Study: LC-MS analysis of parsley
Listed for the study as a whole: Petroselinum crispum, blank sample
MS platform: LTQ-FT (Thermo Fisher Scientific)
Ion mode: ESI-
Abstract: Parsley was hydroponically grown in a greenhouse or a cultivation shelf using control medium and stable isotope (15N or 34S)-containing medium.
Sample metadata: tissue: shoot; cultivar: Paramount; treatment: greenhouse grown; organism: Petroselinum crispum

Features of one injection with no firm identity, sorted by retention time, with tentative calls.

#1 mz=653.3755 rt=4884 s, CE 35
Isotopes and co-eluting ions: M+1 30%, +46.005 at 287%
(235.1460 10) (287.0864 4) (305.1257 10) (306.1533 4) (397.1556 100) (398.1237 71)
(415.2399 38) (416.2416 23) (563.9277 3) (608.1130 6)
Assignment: Tentative composition C31H57O14-. A better scan would help confirm this.

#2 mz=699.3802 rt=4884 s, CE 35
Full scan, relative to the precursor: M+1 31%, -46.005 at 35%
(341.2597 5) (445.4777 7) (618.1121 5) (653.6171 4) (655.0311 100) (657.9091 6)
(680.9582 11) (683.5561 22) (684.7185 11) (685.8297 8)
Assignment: Tentative composition C32H59O16-. Another ion of the same compound would help confirm this. Some main peaks are unassigned, so the spectrum may be mixed.

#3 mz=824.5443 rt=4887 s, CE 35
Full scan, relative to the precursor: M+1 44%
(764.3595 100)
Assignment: Tentative composition C45H79NO10P-. Some main peaks are unassigned, so the spectrum may be mixed.

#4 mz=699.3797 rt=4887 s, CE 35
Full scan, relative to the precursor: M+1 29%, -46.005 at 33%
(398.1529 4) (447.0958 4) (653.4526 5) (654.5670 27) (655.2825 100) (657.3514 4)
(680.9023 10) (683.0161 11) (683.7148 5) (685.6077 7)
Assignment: Tentative composition C32H59O16-. Another ion of the same compound would help confirm this. Some main peaks are unassigned, so the spectrum may be mixed.

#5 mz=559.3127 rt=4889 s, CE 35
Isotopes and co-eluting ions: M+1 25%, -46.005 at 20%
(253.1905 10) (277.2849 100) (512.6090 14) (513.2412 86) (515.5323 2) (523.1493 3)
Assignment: Tentative composition C28H47O11-. A better scan would help confirm this. Some main peaks are unassigned, so the spectrum may be mixed.

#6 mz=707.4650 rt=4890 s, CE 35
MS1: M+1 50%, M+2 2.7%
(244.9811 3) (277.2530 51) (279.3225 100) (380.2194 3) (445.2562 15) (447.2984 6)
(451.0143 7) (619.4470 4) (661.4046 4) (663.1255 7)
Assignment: Tentative composition C40H68O8P-. A better scan would help confirm this. Some main peaks are unassigned, so the spectrum may be mixed.

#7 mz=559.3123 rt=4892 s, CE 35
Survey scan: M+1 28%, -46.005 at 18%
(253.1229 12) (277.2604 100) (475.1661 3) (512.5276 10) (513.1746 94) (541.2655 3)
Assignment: Tentative composition C28H47O11-. A better scan would help confirm this. Some main peaks are unassigned, so the spectrum may be mixed.

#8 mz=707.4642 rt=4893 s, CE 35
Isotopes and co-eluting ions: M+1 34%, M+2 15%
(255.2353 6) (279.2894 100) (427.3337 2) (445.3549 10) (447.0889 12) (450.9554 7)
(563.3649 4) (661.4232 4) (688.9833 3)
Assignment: Tentative composition C40H68O8P-. A better scan would help confirm this. Some main peaks are unassigned, so the spectrum may be mixed.
